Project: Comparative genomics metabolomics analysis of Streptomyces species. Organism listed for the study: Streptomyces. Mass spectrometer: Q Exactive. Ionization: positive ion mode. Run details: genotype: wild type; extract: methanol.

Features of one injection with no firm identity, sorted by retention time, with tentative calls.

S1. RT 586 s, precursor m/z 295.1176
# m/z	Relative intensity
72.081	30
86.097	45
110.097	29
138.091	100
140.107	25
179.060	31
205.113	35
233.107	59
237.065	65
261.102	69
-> Likely calcium adduct ion: CaC10H22N3O3Na+. Estimated probability 0.52.

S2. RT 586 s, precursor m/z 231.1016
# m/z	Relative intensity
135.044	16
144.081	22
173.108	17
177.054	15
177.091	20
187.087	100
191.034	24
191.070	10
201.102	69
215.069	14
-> Tentative composition C14H15O3+. A better scan would help confirm this. Some main peaks are unassigned, so the spectrum may be mixed.

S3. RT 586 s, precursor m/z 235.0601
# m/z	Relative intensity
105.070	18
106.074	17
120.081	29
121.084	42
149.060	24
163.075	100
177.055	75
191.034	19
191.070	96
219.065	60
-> Mass differences fit CO2 to 191.070, C3H2O3 to 149.060. By mass alone: 105.070 C8H9+.

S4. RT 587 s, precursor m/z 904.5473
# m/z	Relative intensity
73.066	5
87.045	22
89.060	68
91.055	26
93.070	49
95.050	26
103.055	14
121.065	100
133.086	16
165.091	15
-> [M+NH4]+ of C42H78O19; best candidate, uncertain: OCCOCCOCCOCCOCCOCCOCCOCCOCCOCCOCCOCCOCCOCCOCCOCCOCCOCCOc1ccccc1. Estimated probability 0.62.
Ranked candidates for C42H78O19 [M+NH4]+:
  OCCOCCOCCOCCOCCOCCOCCOCCOCCOCCOCCOCCOCCOCCOCCOCCOCCOCCOc1ccccc1 0.62
  not listed 0.38
Assigned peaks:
  165.091 = C10H13O2+
  133.086 = C6H13O3+
  121.065 = C8H9O+
  103.055 = C8H7+
  95.050 = C6H7O+
  93.070 = C7H9+
  91.055 = C7H7+
  89.060 = C4H9O2+
  87.045 = C4H7O2+
  73.066 = C4H9O+

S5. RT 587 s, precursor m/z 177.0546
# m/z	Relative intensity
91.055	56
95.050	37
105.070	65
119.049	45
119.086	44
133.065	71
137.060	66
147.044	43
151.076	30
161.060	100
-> Ion formula C10H9O3+; adduct and structure open. Estimated probability 1.00.
Assigned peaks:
  147.044 = C9H7O2+ (loss of CH2O)
  133.065 = C9H9O+ (loss of CO2)
  119.049 = C8H7O+ (loss of C2H2O2)
  105.070 = C8H9+ (loss of C2O3)
  95.050 = C6H7O+ (loss of C4H2O2)
  91.055 = C7H7+ (loss of C3H2O3)

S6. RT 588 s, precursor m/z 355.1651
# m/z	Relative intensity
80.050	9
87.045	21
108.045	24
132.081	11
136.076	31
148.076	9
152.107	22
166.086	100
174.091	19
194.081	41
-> Likely formula C20H22N2O4 ([M+H]+, ion C20H23N2O4+). Estimated probability 0.88.
Assigned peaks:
  194.081 = C10H12NO3+
  174.091 = C11H12NO+
  166.086 = C9H12NO2+
  152.107 = C9H14NO+
  148.076 = C9H10NO+
  136.076 = C8H10NO+
  132.081 = C9H10N+
  108.045 = C6H6NO+
  87.045 = C4H7O2+
  80.050 = C5H6N+

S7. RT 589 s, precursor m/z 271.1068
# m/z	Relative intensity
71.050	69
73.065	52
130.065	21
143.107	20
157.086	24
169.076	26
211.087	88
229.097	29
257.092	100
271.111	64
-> Mass differences fit C2H2O to 229.097, C2H4O2 to 211.087. By mass alone: 130.065 C9H8N+, 73.065 C4H9O+. Often a marker: 130.065 (indole methylene); isomers are possible.

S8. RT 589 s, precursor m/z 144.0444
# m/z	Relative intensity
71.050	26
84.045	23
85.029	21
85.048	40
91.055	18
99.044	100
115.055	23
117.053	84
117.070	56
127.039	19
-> Tentative composition C9H6NO+. This spectrum alone may not be enough to confirm it. Some main peaks are unassigned, so the spectrum may be mixed.

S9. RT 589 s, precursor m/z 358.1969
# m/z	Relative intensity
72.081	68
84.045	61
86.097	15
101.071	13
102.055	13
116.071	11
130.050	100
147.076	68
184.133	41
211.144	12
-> Likely formula C16H27N3O6 ([M+H]+, ion C16H28N3O6+). Likely class: Carboxylic acids and derivatives. Estimated probability 0.87.
Assigned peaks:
  211.144 = C11H19N2O2+
  184.133 = C10H18NO2+
  147.076 = C5H11N2O3+
  130.050 = C5H8NO3+
  116.071 = C5H10NO2+
  102.055 = C4H8NO2+
  101.071 = C4H9N2O+
  86.097 = C5H12N+
  84.045 = C4H6NO+
  72.081 = C4H10N+

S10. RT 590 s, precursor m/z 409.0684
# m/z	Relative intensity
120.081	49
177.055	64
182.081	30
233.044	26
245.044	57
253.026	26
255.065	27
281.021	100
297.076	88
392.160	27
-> Likely metal adduct ion. Estimated probability 0.61.

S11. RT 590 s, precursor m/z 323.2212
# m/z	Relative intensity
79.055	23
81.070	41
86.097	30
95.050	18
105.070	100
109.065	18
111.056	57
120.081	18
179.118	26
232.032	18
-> By mass alone: 120.081 C8H10N+, 111.056 C5H7N2O+, 109.065 C7H9O+, 105.070 C8H9+, 95.050 C6H7O+, 86.097 C5H12N+, 81.070 C6H9+, 79.055 C6H7+. Often a marker: 120.081 (phenylalanine immonium), 86.097 (leucine or isoleucine immonium); isomers are possible.

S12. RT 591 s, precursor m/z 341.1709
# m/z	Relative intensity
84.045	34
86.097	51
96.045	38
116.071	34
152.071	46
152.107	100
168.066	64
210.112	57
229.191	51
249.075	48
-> Likely formula C16H24N2O6 ([M+H]+, ion C16H25N2O6+). A better scan would help confirm this. Estimated probability 0.80.
Ranked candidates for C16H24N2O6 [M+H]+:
  Miridesap, O=C(O)C1CCCN1C(=O)CCCCC(=O)N1CCCC1C(=O)O 0.13
  not listed 0.87
Assigned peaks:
  210.112 = C11H16NO3+
  168.066 = C8H10NO3+
  152.107 = C9H14NO+
  152.071 = C8H10NO2+
  116.071 = C5H10NO2+
  96.045 = C5H6NO+
  86.097 = C5H12N+
  84.045 = C4H6NO+

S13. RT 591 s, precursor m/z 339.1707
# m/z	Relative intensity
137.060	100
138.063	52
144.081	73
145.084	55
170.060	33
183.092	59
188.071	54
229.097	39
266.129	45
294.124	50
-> Tentative composition C20H23N2O3+. This spectrum alone may not be enough to confirm it. Estimated probability 0.71.
Ranked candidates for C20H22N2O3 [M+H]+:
  CC(=O)C1=C(O)C(Cc2c[nH]c3cccc(CC=C(C)C)c23)N=C1O 0.20
  CC(O)=C1C(=O)C2C3C4CNc5cccc(c54)CC3C(C)(C)N2C1=O 0.09
  CC(=O)C1=C(O)C2c3c[nH]c4cccc(c34)CC2C(C)(C)N(C)C1=O 0.04
  not listed 0.67
Assigned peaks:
  229.097 = C13H13N2O2+
  188.071 = C11H10NO2+
  183.092 = C12H11N2+
  170.060 = C11H8NO+
  144.081 = C10H10N+
  137.060 = C8H9O2+

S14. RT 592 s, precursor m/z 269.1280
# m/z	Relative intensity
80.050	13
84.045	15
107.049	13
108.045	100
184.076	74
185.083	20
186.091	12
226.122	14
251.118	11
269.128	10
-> Likely calcium adduct ion: CaC10H24NO3Na+. Estimated probability 0.53.

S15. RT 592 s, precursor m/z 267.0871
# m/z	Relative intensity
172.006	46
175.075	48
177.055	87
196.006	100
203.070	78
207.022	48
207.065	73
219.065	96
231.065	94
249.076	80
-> Likely formula C13H14O6 ([M+H]+, ion C13H15O6+). Estimated probability 0.82.
Assigned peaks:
  249.076 = C13H13O5+ (loss of H2O)
  231.065 = C13H11O4+ (loss of 2 H2O)
  219.065 = C12H11O4+ (loss of CH4O2)
  207.065 = C11H11O4+ (loss of C2H4O2)
  203.070 = C12H11O3+ (loss of CH2O2 + H2O)
  177.055 = C10H9O3+ (loss of C3H6O3)
  175.075 = C11H11O2+ (loss of C2H4O4)

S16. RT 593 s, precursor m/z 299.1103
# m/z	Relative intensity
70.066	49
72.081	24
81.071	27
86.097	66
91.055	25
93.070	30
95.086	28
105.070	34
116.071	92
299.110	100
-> By mass alone: 116.071 C5H10NO2+, 105.070 C8H9+, 95.086 C7H11+, 93.070 C7H9+, 91.055 C7H7+, 86.097 C5H12N+, 81.071 C6H9+. Often a marker: 91.055 (benzyl or tropylium), 86.097 (leucine or isoleucine immonium); isomers are possible.

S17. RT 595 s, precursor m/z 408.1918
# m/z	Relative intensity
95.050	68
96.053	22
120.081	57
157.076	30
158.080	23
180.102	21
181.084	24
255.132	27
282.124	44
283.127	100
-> By mass alone: 157.076 C10H9N2+, 120.081 C8H10N+, 95.050 C6H7O+. Often a marker: 120.081 (phenylalanine immonium); isomers are possible.

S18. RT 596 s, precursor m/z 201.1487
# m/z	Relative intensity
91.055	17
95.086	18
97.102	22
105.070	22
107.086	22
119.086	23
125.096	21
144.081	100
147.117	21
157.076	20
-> Mass differences fit 3 H2O to 147.117. By mass alone: 125.096 C8H13O+, 97.102 C7H13+, 95.086 C7H11+.

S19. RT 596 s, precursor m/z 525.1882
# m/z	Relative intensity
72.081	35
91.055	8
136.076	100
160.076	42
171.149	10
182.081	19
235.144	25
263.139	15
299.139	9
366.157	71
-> By mass alone: 171.149 C9H19N2O+, 160.076 C10H10NO+, 136.076 C8H10NO+, 91.055 C7H7+. Often a marker: 136.076 (tyrosine immonium); isomers are possible. Formula candidates: C28H25N6O5+ (score 0.10, explains 90%).

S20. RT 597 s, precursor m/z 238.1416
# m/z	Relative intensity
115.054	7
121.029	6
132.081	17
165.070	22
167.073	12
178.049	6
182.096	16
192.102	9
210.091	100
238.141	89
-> No annotation.

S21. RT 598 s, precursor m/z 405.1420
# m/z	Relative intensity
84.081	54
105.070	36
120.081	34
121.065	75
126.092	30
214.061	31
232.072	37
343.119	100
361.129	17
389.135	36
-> Tentative composition C21H22N2NaO5+. Another ion of the same compound would help confirm this. Estimated probability 0.59.
Assigned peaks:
  361.129 = C20H20NNaO4+•
  343.119 = C20H18NNaO3+•
  232.072 = C11H13NaO4+•
  214.061 = C11H11NaO3+•
  126.092 = C7H12NO+
  121.065 = C8H9O+
  120.081 = C8H10N+
  105.070 = C8H9+
  84.081 = C5H10N+

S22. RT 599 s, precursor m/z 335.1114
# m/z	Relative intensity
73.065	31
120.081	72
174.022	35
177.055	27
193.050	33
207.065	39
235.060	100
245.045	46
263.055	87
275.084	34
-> Likely metal adduct ion. Estimated probability 0.56.

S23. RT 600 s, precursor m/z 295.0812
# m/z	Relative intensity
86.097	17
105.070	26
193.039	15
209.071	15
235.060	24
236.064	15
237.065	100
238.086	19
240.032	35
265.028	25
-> Mass differences fit C2H4O2 to 235.060. By mass alone: 105.070 C8H9+, 86.097 C5H12N+. Often a marker: 86.097 (leucine or isoleucine immonium); isomers are possible.

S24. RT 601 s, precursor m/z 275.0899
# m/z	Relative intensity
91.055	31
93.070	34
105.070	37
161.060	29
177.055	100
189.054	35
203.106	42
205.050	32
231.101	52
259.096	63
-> Mass differences fit CO2 to 231.101. By mass alone: 105.070 C8H9+, 93.070 C7H9+, 91.055 C7H7+. Often a marker: 91.055 (benzyl or tropylium); isomers are possible.

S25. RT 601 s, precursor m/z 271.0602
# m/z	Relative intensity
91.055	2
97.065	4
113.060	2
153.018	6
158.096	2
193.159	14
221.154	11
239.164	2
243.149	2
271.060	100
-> Tentative composition C15H11O5+.

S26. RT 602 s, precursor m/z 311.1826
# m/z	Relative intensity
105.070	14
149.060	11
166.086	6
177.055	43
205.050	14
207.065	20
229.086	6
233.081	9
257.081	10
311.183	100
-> Tentative composition C15H28NaO5+. Another ion of the same compound would help confirm this.

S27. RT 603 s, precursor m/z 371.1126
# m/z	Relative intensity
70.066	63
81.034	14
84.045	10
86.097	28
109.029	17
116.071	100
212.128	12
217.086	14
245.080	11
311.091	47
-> By mass alone: 116.071 C5H10NO2+, 109.029 C6H5O2+, 86.097 C5H12N+, 84.045 C4H6NO+, 81.034 C5H5O+.

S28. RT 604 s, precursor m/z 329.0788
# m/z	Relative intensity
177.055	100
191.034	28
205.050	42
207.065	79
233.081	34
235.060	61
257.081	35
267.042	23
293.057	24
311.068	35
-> [M+H]+ of C15H17ClO6; a weak lead is Peyroisocoumarin A, COc1cc(O)c2c(=O)oc(CC(O)C(Cl)C(C)O)cc2c1 or something close to it. Likely class: Isocoumarins and derivatives. Estimated probability 0.52.
Ranked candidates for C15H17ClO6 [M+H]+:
  Peyroisocoumarin A, COc1cc(O)c2c(=O)oc(CC(O)C(Cl)C(C)O)cc2c1 0.41
  COc1cc(O)c2c(=O)oc(CC(O)CC(O)CCl)cc2c1 (in silico) 0.03
  not listed 0.56
Assigned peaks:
  293.057 = C15H14ClO4+ (loss of 2 H2O)
  267.042 = C13H12ClO4+ (loss of C2H6O2)
  257.081 = C15H13O4+ (loss of H5ClO2)
  235.060 = C12H11O5+ (loss of C3H7ClO)
  233.081 = C13H13O4+ (loss of C2H5ClO2)
  207.065 = C11H11O4+
  205.050 = C11H9O4+
  191.034 = C10H7O4+
  177.055 = C10H9O3+

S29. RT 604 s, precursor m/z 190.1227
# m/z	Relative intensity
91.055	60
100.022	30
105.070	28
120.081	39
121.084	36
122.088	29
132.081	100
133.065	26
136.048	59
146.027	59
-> Likely formula C12H15NO ([M+H]+, ion C12H16NO+). Estimated probability 0.78.
Assigned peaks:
  133.065 = C9H9O+ (loss of C3H7N)
  132.081 = C9H10N+ (loss of C3H6O)
  120.081 = C8H10N+ (loss of C4H6O)
  105.070 = C8H9+ (loss of C4H7NO)
  91.055 = C7H7+ (loss of C5H9NO)

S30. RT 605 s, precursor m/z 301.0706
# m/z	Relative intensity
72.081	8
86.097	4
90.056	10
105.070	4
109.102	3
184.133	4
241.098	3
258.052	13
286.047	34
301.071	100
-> By mass alone: 105.070 C8H9+, 90.056 C3H8NO2+, 86.097 C5H12N+.
